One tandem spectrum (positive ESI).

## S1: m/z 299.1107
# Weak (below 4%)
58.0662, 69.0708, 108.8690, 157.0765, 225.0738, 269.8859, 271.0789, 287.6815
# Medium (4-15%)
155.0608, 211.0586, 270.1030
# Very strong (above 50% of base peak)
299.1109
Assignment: Composition C12H20NaO7+; not identified further. This scan alone may not settle the call. It comes off at 689 s.

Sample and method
Organism or sample type: Homo sapiens
Acquired on: Q Exactive
Sample: treatment: Propionate; material: cultured cells; time: 0.16 h
Dataset: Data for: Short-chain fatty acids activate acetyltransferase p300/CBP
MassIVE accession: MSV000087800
